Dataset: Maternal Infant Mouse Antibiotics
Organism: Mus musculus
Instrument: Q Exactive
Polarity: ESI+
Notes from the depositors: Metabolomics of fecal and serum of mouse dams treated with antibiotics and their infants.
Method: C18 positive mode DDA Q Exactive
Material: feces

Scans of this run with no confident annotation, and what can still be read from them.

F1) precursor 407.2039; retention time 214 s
| 81.070 | 356 | C6H9+;
| 84.081 | 488 | C5H10N+;
| 93.070 | 288 | C7H9+;
| 95.086 | 475 | C7H11+;
| 107.086 | 250 | C8H11+;
| 109.101 | 267 | C8H13+;
| 119.086 | 318 | C9H11+;
| 121.101 | 245 | C9H13+;
| 123.081 | 665 | C8H11O+;
| 133.101 | 234 | C10H13+;
| 159.117 | 286 | C12H15+;
| 171.084 | 336 | C9H15OS+;
| 219.088 | 502 | C10H19OS2+;
| 335.238 | 290 | C16H35N2O3S+ (C2OS lost);
| 353.248 | 1000 |;
| 355.228 | 396 |;
| 371.259 | 942 |;
| 372.262 | 295 |
Which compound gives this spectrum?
Likely formula C18H34N2O4S2 ([M+H]+, ion C18H35N2O4S2+). A better scan would help confirm this. Estimated probability 0.73.

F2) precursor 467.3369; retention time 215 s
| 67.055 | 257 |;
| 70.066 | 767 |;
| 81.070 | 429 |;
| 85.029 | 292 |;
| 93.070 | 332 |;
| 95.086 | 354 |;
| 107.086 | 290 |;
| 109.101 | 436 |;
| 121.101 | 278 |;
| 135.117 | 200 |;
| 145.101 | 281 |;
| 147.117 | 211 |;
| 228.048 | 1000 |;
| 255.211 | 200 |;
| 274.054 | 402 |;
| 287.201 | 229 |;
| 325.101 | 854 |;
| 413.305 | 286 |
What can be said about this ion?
Losses from the precursor: 3 H2O to 413.305. Small ions: 147.117 C11H15+, 145.101 C11H13+, 135.117 C10H15+, 121.101 C9H13+, 109.101 C8H13+, 107.086 C8H11+, 95.086 C7H11+, 93.070 C7H9+, 85.029 C4H5O2+, 81.070 C6H9+, 70.066 C4H8N+, 67.055 C5H7+. Commonly read as 70.066 (proline immonium), though other structures fit. No confident formula. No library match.

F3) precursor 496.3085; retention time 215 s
| 75.027 | 54 | C3H7S+;
| 90.037 | 58 | C3H8NS+;
| 98.060 | 187 | C5H8NO+;
| 108.048 | 1000 | C3H10NOS+;
| 126.091 | 85 | C7H12NO+;
| 159.117 | 54 | C12H15+;
| 168.102 | 76 | C9H14NO2+;
| 209.133 | 117 | C16H17+;
| 211.148 | 55 | C16H19+;
| 213.164 | 69 | C16H21+;
| 227.143 | 69 | C16H19O+;
| 295.242 | 63 | C22H31+;
| 319.242 | 216 | C24H31+;
| 337.253 | 392 | C24H33O+;
| 380.295 | 469 | C26H38NO+;
| 398.306 | 139 | C26H40NO2+ (CH6O3S lost);
| 444.293 | 208 |;
| 462.305 | 61 |
Best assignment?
Tentatively CC(CCC(=O)NCCS(C)=O)C1CCC2C3C(=O)CC4CC(O)CCC4(C)C3CC(O)C12C (C27H45NO5S, [M+H]+). Class: Steroids and steroid derivatives. A better scan would help confirm this. Estimated probability 0.57.
Ranked candidates for C27H45NO5S [M+H]+: 0.57 CC(CCC(=O)NCCS(C)=O)C1CCC2C3C(=O)CC4CC(O)CCC4(C)C3CC(O)C12C; 0.43 something else

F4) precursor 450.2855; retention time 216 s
| 67.055 | 59 | C5H7+;
| 81.070 | 143 | C6H9+;
| 85.029 | 78 | C4H5O2+;
| 93.070 | 54 | C7H9+;
| 95.086 | 124 | C7H11+;
| 97.065 | 53 | C6H9O+;
| 105.070 | 52 | C8H9+;
| 107.086 | 93 | C8H11+;
| 109.101 | 110 | C8H13+;
| 119.086 | 55 | C9H11+;
| 121.101 | 76 | C9H13+;
| 133.101 | 67 | C10H13+;
| 135.117 | 54 | C10H15+;
| 145.101 | 54 | C11H13+;
| 147.117 | 52 | C11H15+;
| 151.076 | 1000 | C9H11O2+;
| 152.079 | 98 |;
| 450.286 | 175 | C25H40NO6+ (precursor)
What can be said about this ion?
Ion formula probably C25H40NO6+. Estimated probability 0.58.

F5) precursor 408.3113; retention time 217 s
| 81.070 | 59 | C6H9+;
| 105.070 | 48 | C8H9+;
| 107.086 | 63 | C8H11+;
| 119.086 | 55 | C9H11+;
| 133.101 | 55 | C10H13+;
| 145.101 | 61 | C11H13+;
| 159.117 | 78 | C12H15+;
| 199.148 | 47 | C15H19+;
| 213.164 | 92 | C16H21+;
| 227.180 | 48 |;
| 241.195 | 51 |;
| 313.216 | 46 | C21H29O2+ (C3H13NO2 lost);
| 337.253 | 59 | C24H33O+ (H9NO3 lost);
| 355.227 | 54 |;
| 355.264 | 1000 | C24H35O2+ (2 H2O + NH3 lost);
| 356.267 | 278 |;
| 373.274 | 293 | C24H37O3+ (H2O + NH3 lost);
| 374.278 | 78 |
Identity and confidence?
Tentatively 7alpha-hydroxy-3-oxo-5beta-cholan-24-oate, CC(CCC(=O)O)C1CCC2C3C(O)CC4CC(=O)CCC4(C)C3CCC12C or a related isomer (C24H38O4, [M+NH4]+). Estimated probability 0.69.
Ranked candidates for C24H38O4 [M+NH4]+: 0.30 Apocholic acid, CC(CCC(=O)O)C1CCC2=C3CCC4CC(O)CCC4(C)C3CC(O)C21C; 0.12 7alpha-hydroxy-3-oxo-5beta-cholan-24-oate, CC(CCC(=O)O)C1CCC2C3C(O)CC4CC(=O)CCC4(C)C3CCC12C; 0.58 something else

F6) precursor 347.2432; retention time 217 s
| 67.055 | 205 | C5H7+;
| 81.070 | 369 | C6H9+;
| 93.070 | 209 | C7H9+;
| 95.086 | 312 | C7H11+;
| 107.086 | 197 | C8H11+;
| 109.101 | 257 | C8H13+;
| 121.101 | 267 | C9H13+;
| 133.101 | 223 | C10H13+;
| 135.117 | 167 | C10H15+;
| 149.133 | 153 | C11H17+;
| 159.117 | 169 | C12H15+;
| 173.133 | 183 | C13H17+;
| 219.138 | 197 |;
| 257.190 | 150 | C18H25O+ (H10O5 lost);
| 275.201 | 782 | C18H27O2+ (H8O4 lost);
| 276.204 | 175 |;
| 293.211 | 1000 | C18H29O3+ (3 H2O lost);
| 294.215 | 212 |
What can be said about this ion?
Likely formula C18H34O6 ([M+H]+, ion C18H35O6+). Estimated probability 0.98.
Ranked candidates for C18H34O6 [M+H]+: 0.30 Phloionic acid, O=C(O)CCCCCCCC(O)C(O)CCCCCCCC(=O)O; 0.70 something else

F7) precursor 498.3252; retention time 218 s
| 75.027 | 65 | C3H7S+;
| 98.060 | 172 | C5H8NO+;
| 108.048 | 1000 | C3H10NOS+;
| 126.091 | 69 | C7H12NO+;
| 141.018 | 83 | C6H5O4+;
| 151.076 | 476 | C9H11O2+;
| 175.076 | 71 | C11H11O2+;
| 191.107 | 160 | C12H15O2+;
| 209.133 | 82 | C16H17+;
| 271.170 | 94 | C18H23O2+;
| 289.180 | 367 | C18H25O3+;
| 319.242 | 202 | C24H31+;
| 337.253 | 396 | C24H33O+;
| 338.256 | 115 |;
| 380.295 | 380 | C26H38NO+;
| 381.299 | 99 |;
| 398.306 | 88 | C26H40NO2+;
| 444.293 | 179 | C27H42NO2S+ (3 H2O lost)
Best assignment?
Tentatively CC(CCC(=O)NCCS(C)=O)C1CCC2C3C(O)CC4CC(O)CCC4(C)C3CC(O)C12C (C27H47NO5S, [M+H]+). Estimated probability 0.70.
Ranked candidates for C27H47NO5S [M+H]+: 0.70 CC(CCC(=O)NCCS(C)=O)C1CCC2C3C(O)CC4CC(O)CCC4(C)C3CC(O)C12C; 0.30 something else

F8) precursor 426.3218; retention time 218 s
| 67.055 | 177 | C5H7+;
| 81.070 | 264 | C6H9+;
| 95.086 | 213 | C7H11+;
| 97.101 | 350 | C7H13+;
| 107.086 | 225 | C8H11+;
| 109.101 | 160 | C8H13+;
| 125.096 | 441 | C8H13O+;
| 133.101 | 130 | C10H13+;
| 135.081 | 146 | C9H11O+;
| 135.117 | 142 | C10H15+;
| 137.060 | 139 | C8H9O2+;
| 171.102 | 165 | C9H15O3+;
| 189.112 | 383 | C9H17O4+;
| 203.128 | 249 | C10H19O4+;
| 277.217 | 500 | C18H29O2+;
| 355.264 | 1000 | C24H35O2+ (H9NO3 lost);
| 356.267 | 263 |;
| 373.274 | 427 | C24H37O3+ (2 H2O + NH3 lost)
Best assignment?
Likely cholic acid, CC(CCC(=O)O)C1CCC2C3C(O)CC4CC(O)CCC4(C)C3CC(O)C12C or a close isomer (C24H40O5, [M+NH4]+). Estimated probability 0.76.
Ranked candidates for C24H40O5 [M+NH4]+: 0.06 CC(CCC(=O)O)C1CCC2C3C(CCC12C)C1(C)CCC(O)CC1CC3(O)O; 0.05 cholic acid, CC(CCC(=O)O)C1CCC2C3C(O)CC4CC(O)CCC4(C)C3CC(O)C12C; 0.04 CC(CCC(=O)O)C1C(O)CC2C3C(O)CC4CCCCC4(C)C3CC(O)C21C; 0.04 CC(CCC(=O)O)C1CCC2C3C(O)CC4CC(O)CCC4(C)C3C(O)CC12C; 0.04 CC(CCC(=O)O)C1CC(O)C2C3CCC4CC(O)CCC4(C)C3C(O)CC12C; 0.77 something else

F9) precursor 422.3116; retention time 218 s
| 67.055 | 603 | C5H7+;
| 71.086 | 404 | C5H11+;
| 81.070 | 1000 | C6H9+;
| 95.086 | 416 | C7H11+;
| 97.101 | 399 | C7H13+;
| 99.081 | 371 | C6H11O+;
| 107.086 | 333 | C8H11+;
| 109.101 | 353 | C8H13+;
| 123.117 | 584 | C9H15+;
| 125.096 | 500 | C8H13O+;
| 155.107 | 337 | C9H15O2+;
| 159.117 | 356 | C12H15+;
| 161.133 | 344 | C12H17+;
| 173.117 | 585 | C9H17O3+;
| 177.128 | 339 | C12H17O+;
| 189.112 | 555 | C9H17O4+;
| 195.138 | 475 | C12H19O2+;
| 277.216 | 924 | C18H29O2+
Which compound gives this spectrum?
Likely the lipid MG 18:1;O3 (C21H40O7, [M+NH4]+). Estimated probability 0.83.

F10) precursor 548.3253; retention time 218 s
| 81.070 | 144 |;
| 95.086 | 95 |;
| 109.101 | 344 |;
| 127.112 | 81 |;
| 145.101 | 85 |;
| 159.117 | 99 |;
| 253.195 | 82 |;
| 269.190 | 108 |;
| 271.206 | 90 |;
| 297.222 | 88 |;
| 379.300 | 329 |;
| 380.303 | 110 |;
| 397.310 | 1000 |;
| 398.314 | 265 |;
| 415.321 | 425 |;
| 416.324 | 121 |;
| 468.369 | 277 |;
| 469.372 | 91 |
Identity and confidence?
Ion formula C27H50NO8S+; adduct and structure open.

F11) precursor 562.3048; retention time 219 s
| 75.027 | 487 | C3H7S+;
| 81.070 | 135 | C6H9+;
| 86.097 | 311 |;
| 92.053 | 97 |;
| 95.086 | 124 | C7H11+;
| 107.086 | 109 | C8H11+;
| 109.101 | 107 | C8H13+;
| 116.071 | 114 |;
| 120.081 | 129 |;
| 133.101 | 117 | C10H13+;
| 145.101 | 88 | C11H13+;
| 159.117 | 89 | C12H15+;
| 269.190 | 88 | C19H25O+;
| 393.279 | 149 |;
| 411.290 | 303 |;
| 429.301 | 1000 |;
| 430.304 | 251 |;
| 482.348 | 324 | C27H48NO6+ (SO3 lost)
Which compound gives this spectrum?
Ion formula probably C27H48NO9S+. A better scan would help confirm this. Estimated probability 0.80.

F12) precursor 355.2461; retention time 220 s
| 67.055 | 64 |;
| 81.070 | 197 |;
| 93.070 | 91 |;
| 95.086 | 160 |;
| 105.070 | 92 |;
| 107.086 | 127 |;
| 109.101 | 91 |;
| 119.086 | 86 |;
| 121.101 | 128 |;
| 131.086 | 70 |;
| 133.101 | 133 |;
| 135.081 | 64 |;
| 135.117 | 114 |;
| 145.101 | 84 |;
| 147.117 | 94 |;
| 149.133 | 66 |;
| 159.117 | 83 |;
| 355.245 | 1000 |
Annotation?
Small ions: 159.117 C12H15+, 149.133 C11H17+, 147.117 C11H15+, 145.101 C11H13+, 135.117 C10H15+, 135.081 C9H11O+, 133.101 C10H13+, 131.086 C10H11+, 121.101 C9H13+, 119.086 C9H11+, 109.101 C8H13+, 107.086 C8H11+, 105.070 C8H9+, 95.086 C7H11+, 93.070 C7H9+, 81.070 C6H9+, 67.055 C5H7+. Ranked ion formulas (unconfirmed): C18H36NaO5+ 0.14. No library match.

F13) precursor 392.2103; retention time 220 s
| 67.055 | 579 | C5H7+;
| 79.055 | 523 | C6H7+;
| 81.070 | 928 | C6H9+;
| 93.070 | 730 | C7H9+;
| 95.086 | 641 | C7H11+;
| 105.070 | 516 | C8H9+;
| 107.086 | 696 | C8H11+;
| 109.101 | 442 | C8H13+;
| 119.086 | 688 | C9H11+;
| 121.101 | 701 | C9H13+;
| 133.101 | 721 | C10H13+;
| 135.117 | 484 | C10H15+;
| 145.101 | 405 | C11H13+;
| 147.117 | 498 | C11H15+;
| 149.024 | 1000 | C8H5O3+;
| 159.117 | 420 | C12H15+;
| 275.201 | 889 |;
| 277.217 | 903 |
What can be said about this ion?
Ion formula probably C18H34NO6S+. A better scan would help confirm this. Estimated probability 0.72.

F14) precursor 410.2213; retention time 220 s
| 67.055 | 284 | C5H7+;
| 81.070 | 321 | C6H9+;
| 91.054 | 198 | C7H7+;
| 93.070 | 284 | C7H9+;
| 95.086 | 458 | C7H11+;
| 99.081 | 180 | C6H11O+;
| 107.086 | 203 | C8H11+;
| 109.101 | 233 | C8H13+;
| 121.101 | 263 | C9H13+;
| 125.096 | 211 | C8H13O+;
| 133.101 | 314 | C10H13+;
| 135.117 | 208 | C10H15+;
| 147.044 | 1000 | C9H7O2+;
| 151.112 | 342 | C10H15O+;
| 275.201 | 336 |;
| 277.217 | 352 |;
| 293.212 | 297 |;
| 357.173 | 224 | C18H29O5S+ (2 H2O + NH3 lost)
What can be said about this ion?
Ion formula probably C18H36NO7S+. Estimated probability 0.78.

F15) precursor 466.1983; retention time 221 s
| 81.070 | 119 | C6H9+;
| 86.097 | 560 | C5H12N+;
| 95.086 | 142 | C7H11+;
| 107.086 | 125 | C8H11+;
| 119.086 | 111 | C9H11+;
| 124.112 | 134 | C8H14N+;
| 163.087 | 128 | C9H11N2O+;
| 169.134 | 131 | C9H17N2O+;
| 181.134 | 727 | C10H17N2O+;
| 209.129 | 174 | C11H17N2O2+;
| 225.160 | 1000 | C12H21N2O2+;
| 226.164 | 146 |;
| 253.155 | 454 | C13H21N2O3+;
| 279.171 | 135 | C15H23N2O3+;
| 285.124 | 146 | C16H17N2O3+;
| 304.118 | 228 | C16H18NO5+;
| 406.176 | 119 | C23H24N3O4+ (C2H4O2 lost);
| 466.197 | 377 | C25H28N3O6+ (precursor)
Annotation?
Ion formula probably C25H28N3O6+. This spectrum alone may not be enough to confirm it. Estimated probability 0.54.
Ranked candidates for C25H27N3O6 [M+H]+: 0.11 Uroerythrin, C=CC1=C(C)C(=O)N=C1C=c1[nH]c(=Cc2[nH]c(O)c(C)c2CCC(=O)O)c(CCC(=O)O)c1C; 0.10 C=CC1=C(C)C(=Cc2[nH]c(C=C3NC(=O)C(C)=C3CCC(=O)O)c(CCC(=O)O)c2C)NC1=O; 0.79 something else

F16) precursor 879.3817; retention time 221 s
| 72.081 | 57 | C4H10N+;
| 89.107 | 34 |;
| 115.087 | 44 | C5H11N2O+;
| 145.029 | 150 | C9H5O2+;
| 177.055 | 1000 | C10H9O3+;
| 178.058 | 93 |;
| 248.128 | 45 | C14H18NO3+;
| 265.155 | 151 | C14H21N2O3+;
| 291.134 | 95 | C15H19N2O4+;
| 307.097 | 56 | C19H15O4+;
| 325.108 | 93 | C19H17O5+;
| 351.087 | 101 | C20H15O6+
Identity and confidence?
Ion formula probably C48H55N4O12+. Estimated probability 0.89.

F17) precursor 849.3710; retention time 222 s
| 72.081 | 170 | C4H10N+;
| 98.060 | 44 | C5H8NO+;
| 115.087 | 56 | C5H11N2O+;
| 145.029 | 233 | C9H5O2+;
| 147.044 | 870 | C9H7O2+;
| 148.048 | 75 |;
| 177.055 | 1000 | C10H9O3+;
| 178.058 | 84 |;
| 218.118 | 63 | C13H16NO2+;
| 235.144 | 118 | C13H19N2O2+;
| 248.128 | 38 |;
| 261.124 | 78 | C14H17N2O3+;
| 265.155 | 65 | C14H21N2O3+;
| 307.096 | 41 | C19H15O4+;
| 308.068 | 102 | C18H12O5+•;
| 325.107 | 123 | C19H17O5+;
| 351.087 | 197 | C20H15O6+;
| 439.187 | 113 | C24H27N2O6+
What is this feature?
Ion formula probably C47H53N4O11+. Estimated probability 0.77.

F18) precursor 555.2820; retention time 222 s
| 70.065 | 57 | C4H8N+;
| 106.065 | 58 | C7H8N+;
| 116.071 | 329 | C5H10NO2+;
| 120.081 | 743 | C8H10N+;
| 121.084 | 58 |;
| 162.055 | 620 | C9H8NO2+;
| 163.058 | 53 |;
| 231.113 | 1000 | C13H15N2O2+;
| 232.117 | 130 |;
| 247.145 | 69 | C14H19N2O2+;
| 263.139 | 107 | C14H19N2O3+;
| 275.139 | 154 | C15H19N2O3+
What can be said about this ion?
Ion formula probably C29H39N4O7+. Estimated probability 0.87.

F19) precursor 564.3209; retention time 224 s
| 75.027 | 307 | C3H7S+;
| 81.070 | 237 | C6H9+;
| 86.097 | 218 |;
| 95.086 | 262 | C7H11+;
| 107.086 | 169 | C8H11+;
| 116.071 | 576 |;
| 120.081 | 413 |;
| 145.101 | 168 | C11H13+;
| 159.117 | 313 | C12H15+;
| 161.133 | 210 | C12H17+;
| 181.134 | 314 |;
| 225.160 | 701 |;
| 253.155 | 371 |;
| 259.108 | 456 |;
| 263.139 | 488 |;
| 413.306 | 1000 |;
| 414.309 | 332 |;
| 431.316 | 603 |
Identity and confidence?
Ion formula C27H50NO9S+; adduct and structure open. A better scan would help confirm this. Estimated probability 0.97.

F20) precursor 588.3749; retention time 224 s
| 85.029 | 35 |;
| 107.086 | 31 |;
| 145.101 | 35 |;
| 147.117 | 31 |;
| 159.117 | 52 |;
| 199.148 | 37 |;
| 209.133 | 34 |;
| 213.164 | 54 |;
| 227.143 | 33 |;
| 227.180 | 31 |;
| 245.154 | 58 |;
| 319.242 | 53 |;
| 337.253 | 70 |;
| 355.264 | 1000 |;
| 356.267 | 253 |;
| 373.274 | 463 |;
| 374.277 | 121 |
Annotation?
Likely formula C30H50O10 ([M+NH4]+, ion C30H54NO10+). Much of the strong signal is not assigned to this ion.

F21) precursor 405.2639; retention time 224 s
| 81.070 | 230 | C6H9+;
| 95.086 | 225 | C7H11+;
| 97.065 | 742 | C6H9O+;
| 119.086 | 171 | C9H11+;
| 121.065 | 166 | C8H9O+;
| 121.101 | 159 | C9H13+;
| 123.081 | 218 | C8H11O+;
| 145.101 | 173 | C11H13+;
| 209.133 | 654 | C16H17+;
| 227.143 | 245 | C16H19O+;
| 241.159 | 175 | C17H21O+;
| 268.183 | 218 | C19H24O+•;
| 333.222 | 389 | C24H29O+ (H8O4 lost);
| 351.232 | 575 | C24H31O2+ (3 H2O lost);
| 352.236 | 155 |;
| 369.243 | 1000 | C24H33O3+ (2 H2O lost);
| 370.246 | 226 |;
| 405.264 | 699 | C24H37O5+ (precursor)
Best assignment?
Tentatively 7alpha,12alpha-dihydroxy-3-oxochol-4-en-24-oate, CC(CCC(=O)O)C1CCC2C3C(O)CC4=CC(=O)CCC4(C)C3CC(O)C12C or a related isomer (C24H36O5, [M+H]+). Estimated probability 0.51.
Ranked candidates for C24H36O5 [M+H]+: 0.36 7alpha,12alpha-dihydroxy-3-oxochol-4-en-24-oate, CC(CCC(=O)O)C1CCC2C3C(O)CC4=CC(=O)CCC4(C)C3CC(O)C12C; 0.12 3alpha,12alpha-Dihydroxy-6-oxo-5beta-chol-7-en-24-oic Acid, CC(CCC(=O)O)C1CCC2C3=CC(=O)C4CC(O)CCC4(C)C3CC(O)C21C; 0.52 something else

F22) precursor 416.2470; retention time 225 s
| 70.066 | 167 | C4H8N+;
| 71.086 | 240 | C5H11+;
| 81.070 | 257 | C6H9+;
| 95.086 | 161 | C7H11+;
| 97.101 | 188 | C7H13+;
| 99.081 | 230 | C6H11O+;
| 107.086 | 169 | C8H11+;
| 109.101 | 164 | C8H13+;
| 122.027 | 338 | C3H8NO2S+;
| 125.096 | 309 | C8H13O+;
| 132.012 | 259 | C4H6NO2S+;
| 161.133 | 148 | C12H17+;
| 171.102 | 140 | C9H15O3+;
| 187.079 | 157 | C9H15O2S+;
| 189.112 | 291 | C9H17O4+;
| 230.121 | 1000 | C11H20NO2S+;
| 277.217 | 182 | C18H29O2+;
| 302.142 | 128 | C14H24NO4S+
Identity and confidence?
Ion formula probably C21H38NO5S+. Estimated probability 0.69.

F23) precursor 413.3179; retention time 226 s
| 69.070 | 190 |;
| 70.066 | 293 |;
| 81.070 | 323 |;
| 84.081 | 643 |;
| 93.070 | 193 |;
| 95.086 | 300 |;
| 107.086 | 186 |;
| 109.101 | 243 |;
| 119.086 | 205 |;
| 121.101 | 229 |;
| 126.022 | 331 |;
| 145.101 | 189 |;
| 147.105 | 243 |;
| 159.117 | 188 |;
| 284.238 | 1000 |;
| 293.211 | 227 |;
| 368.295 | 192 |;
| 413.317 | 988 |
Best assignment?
Small ions: 159.117 C12H15+, 145.101 C11H13+, 121.101 C9H13+, 119.086 C9H11+, 109.101 C8H13+, 107.086 C8H11+, 95.086 C7H11+, 93.070 C7H9+, 84.081 C5H10N+, 81.070 C6H9+, 70.066 C4H8N+, 69.070 C5H9+. Commonly read as 84.081 (lysine or pipecolate immonium), 70.066 (proline immonium), though other structures fit. No confident formula. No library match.

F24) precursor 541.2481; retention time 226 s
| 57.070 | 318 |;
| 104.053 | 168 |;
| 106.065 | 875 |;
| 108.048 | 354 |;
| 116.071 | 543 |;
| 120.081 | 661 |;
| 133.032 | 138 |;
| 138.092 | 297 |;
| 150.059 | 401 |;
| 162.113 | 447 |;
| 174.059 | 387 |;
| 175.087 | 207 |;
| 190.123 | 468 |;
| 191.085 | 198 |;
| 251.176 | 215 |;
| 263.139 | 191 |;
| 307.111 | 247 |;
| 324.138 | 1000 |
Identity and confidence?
Small ions: 162.113 C7H16NO3+, 138.092 C8H12NO+, 120.081 C8H10N+, 116.071 C5H10NO2+, 106.065 C7H8N+, 57.070 C4H9+. Commonly read as 120.081 (phenylalanine immonium), though other structures fit. Ranked ion formulas (unconfirmed): C28H37N4O5S+ 0.15. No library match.

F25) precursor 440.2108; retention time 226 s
| 81.070 | 94 | C6H9+;
| 93.070 | 74 | C7H9+;
| 95.086 | 130 | C7H11+;
| 107.086 | 74 | C8H11+;
| 126.022 | 300 | C2H8NO3S+;
| 145.029 | 89 | C9H5O2+;
| 149.096 | 174 | C10H13O+;
| 151.076 | 1000 | C9H11O2+;
| 152.079 | 84 |;
| 177.055 | 350 | C10H9O3+;
| 177.091 | 76 | C11H13O2+;
| 191.107 | 286 | C12H15O2+;
| 205.123 | 92 | C13H17O2+;
| 253.195 | 149 | C19H25+;
| 271.206 | 110 | C19H27O+;
| 337.235 | 107 |;
| 339.232 | 71 |;
| 387.253 | 156 |
What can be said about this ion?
Likely formula C22H33NO6S ([M+H]+, ion C22H34NO6S+). Estimated probability 0.77.
Ranked candidates for C22H33NO6S [M+H]+: 0.19 CC(=CCCC1(C)CCc2cc(O)c(C)c(C)c2O1)CCC(=O)NCCS(=O)(=O)O (in silico); 0.81 something else
